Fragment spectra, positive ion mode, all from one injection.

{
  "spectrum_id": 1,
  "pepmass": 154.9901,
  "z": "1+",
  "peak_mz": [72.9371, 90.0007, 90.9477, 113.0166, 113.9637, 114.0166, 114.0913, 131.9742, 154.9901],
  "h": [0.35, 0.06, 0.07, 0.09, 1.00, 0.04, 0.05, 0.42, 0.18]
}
Probably not a sample metabolite as such: iron adduct ion, FeC4H7N2O+. RT 12.2 min.

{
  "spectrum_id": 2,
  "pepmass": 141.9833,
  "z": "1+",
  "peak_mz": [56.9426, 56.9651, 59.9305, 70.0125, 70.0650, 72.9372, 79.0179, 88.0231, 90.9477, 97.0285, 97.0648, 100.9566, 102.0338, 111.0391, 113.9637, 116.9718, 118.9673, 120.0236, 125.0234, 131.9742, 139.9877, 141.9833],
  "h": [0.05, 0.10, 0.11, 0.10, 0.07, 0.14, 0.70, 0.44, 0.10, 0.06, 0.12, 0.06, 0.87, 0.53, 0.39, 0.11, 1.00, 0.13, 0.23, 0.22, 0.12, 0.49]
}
Probably not a sample metabolite as such: chromium adduct ion, CrC2H6N2O2+. RT 12.2 min.

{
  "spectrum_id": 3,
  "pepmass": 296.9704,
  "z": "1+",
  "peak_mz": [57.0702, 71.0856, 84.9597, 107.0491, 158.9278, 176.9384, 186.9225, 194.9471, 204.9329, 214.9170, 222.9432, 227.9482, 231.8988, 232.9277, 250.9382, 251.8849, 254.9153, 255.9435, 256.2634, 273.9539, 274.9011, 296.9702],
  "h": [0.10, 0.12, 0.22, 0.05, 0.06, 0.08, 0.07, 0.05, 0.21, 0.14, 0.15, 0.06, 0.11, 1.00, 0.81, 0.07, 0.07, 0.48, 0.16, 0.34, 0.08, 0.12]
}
Likely inorganic or metal-containing ion. RT 12.2 min.

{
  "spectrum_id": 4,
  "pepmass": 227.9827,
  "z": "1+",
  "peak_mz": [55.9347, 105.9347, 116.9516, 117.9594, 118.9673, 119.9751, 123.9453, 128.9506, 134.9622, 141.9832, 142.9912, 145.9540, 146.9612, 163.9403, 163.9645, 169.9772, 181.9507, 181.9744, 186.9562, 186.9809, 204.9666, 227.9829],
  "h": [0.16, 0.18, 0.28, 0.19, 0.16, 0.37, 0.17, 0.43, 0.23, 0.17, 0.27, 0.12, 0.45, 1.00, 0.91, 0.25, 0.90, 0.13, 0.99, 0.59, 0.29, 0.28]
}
Likely inorganic or metal-containing ion. RT 12.3 min.

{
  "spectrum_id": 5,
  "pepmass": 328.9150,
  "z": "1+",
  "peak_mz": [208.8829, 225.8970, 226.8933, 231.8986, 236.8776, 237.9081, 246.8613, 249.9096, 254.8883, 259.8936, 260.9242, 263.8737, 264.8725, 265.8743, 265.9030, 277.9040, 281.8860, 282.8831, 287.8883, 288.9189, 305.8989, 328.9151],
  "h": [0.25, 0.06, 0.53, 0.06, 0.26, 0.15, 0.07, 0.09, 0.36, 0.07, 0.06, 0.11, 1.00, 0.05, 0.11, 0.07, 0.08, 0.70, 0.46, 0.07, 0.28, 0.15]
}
Likely inorganic or metal-containing ion. RT 12.3 min.

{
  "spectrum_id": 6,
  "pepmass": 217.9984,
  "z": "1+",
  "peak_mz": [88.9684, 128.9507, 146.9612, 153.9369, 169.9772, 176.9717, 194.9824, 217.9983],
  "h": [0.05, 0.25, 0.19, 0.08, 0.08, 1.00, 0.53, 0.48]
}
Likely inorganic or metal-containing ion. RT 12.3 min.

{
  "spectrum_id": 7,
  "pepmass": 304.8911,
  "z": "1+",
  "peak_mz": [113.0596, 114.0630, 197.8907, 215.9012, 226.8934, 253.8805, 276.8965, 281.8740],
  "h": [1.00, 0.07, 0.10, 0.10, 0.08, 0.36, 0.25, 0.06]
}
Likely inorganic or metal-containing ion. RT 12.3 min.

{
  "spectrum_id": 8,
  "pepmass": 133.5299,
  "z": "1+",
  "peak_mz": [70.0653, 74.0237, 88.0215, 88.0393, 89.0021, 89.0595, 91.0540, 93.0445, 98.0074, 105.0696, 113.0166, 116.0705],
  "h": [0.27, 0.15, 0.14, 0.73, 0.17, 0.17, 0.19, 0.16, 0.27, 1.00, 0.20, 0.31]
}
No confident formula. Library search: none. RT 12.3 min.

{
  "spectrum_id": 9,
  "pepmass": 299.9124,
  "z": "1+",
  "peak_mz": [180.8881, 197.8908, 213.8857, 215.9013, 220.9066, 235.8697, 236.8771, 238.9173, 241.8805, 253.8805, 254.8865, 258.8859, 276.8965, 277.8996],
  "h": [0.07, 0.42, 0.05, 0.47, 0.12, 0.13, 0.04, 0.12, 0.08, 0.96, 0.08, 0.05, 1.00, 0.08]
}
Likely inorganic or metal-containing ion. RT 12.3 min.

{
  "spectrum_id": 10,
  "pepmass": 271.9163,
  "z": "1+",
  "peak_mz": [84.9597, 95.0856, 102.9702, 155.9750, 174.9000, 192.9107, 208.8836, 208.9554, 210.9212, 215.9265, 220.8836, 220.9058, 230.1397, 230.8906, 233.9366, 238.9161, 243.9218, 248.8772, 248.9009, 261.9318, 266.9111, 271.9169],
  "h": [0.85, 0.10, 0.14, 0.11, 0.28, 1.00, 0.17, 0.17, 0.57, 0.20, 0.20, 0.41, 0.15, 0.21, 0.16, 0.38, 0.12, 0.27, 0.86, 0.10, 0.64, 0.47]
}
Likely inorganic or metal-containing ion. RT 12.3 min.

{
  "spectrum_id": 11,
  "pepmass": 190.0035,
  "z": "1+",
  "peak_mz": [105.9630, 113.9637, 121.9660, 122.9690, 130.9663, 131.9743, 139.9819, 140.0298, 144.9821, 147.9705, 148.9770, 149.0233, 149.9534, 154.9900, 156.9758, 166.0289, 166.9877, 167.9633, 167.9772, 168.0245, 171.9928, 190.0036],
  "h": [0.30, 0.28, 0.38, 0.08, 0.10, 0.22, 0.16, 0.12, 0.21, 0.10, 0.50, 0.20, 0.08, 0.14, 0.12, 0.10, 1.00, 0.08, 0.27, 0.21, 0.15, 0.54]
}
Likely inorganic or metal-containing ion. RT 12.3 min.

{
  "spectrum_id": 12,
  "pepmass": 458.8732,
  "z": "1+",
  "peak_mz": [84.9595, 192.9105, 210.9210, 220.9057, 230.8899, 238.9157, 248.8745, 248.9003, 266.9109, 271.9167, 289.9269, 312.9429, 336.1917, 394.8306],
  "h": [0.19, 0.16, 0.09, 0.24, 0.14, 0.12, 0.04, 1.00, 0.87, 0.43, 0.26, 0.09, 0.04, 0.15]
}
Likely inorganic or metal-containing ion. RT 12.3 min.

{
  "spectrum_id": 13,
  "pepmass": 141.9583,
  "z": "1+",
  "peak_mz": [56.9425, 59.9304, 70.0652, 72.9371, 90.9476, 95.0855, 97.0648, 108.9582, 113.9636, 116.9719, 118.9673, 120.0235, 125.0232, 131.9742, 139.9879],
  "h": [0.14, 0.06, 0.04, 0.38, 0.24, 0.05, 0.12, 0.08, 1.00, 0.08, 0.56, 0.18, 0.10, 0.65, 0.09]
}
Likely inorganic or metal-containing ion. RT 12.3 min.

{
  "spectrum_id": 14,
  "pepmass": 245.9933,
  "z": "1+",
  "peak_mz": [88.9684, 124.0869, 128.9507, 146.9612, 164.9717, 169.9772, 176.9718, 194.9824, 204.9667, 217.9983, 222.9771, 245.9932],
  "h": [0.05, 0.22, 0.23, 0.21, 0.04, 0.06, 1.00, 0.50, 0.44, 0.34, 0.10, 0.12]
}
Likely inorganic or metal-containing ion. RT 12.3 min.

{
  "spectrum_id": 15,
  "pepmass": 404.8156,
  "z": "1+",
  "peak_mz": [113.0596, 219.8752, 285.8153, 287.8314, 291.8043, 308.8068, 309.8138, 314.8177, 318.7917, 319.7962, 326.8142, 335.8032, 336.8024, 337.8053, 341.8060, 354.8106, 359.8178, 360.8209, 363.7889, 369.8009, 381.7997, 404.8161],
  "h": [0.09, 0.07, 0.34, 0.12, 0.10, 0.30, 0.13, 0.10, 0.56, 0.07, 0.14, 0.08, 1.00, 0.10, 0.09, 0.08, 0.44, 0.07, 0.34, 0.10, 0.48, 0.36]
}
Likely inorganic or metal-containing ion. RT 12.3 min.

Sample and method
Source given for the study: built environment
Instrument: Q Exactive
Preparation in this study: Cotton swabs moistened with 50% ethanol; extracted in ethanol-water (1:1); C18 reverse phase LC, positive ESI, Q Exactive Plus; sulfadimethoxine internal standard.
Extract: 50% ethanol
Method: C18 positive ESI Q Exactive Plus
Material: metal surface swab
Setting: office building
Surface location: microwave handle
Title: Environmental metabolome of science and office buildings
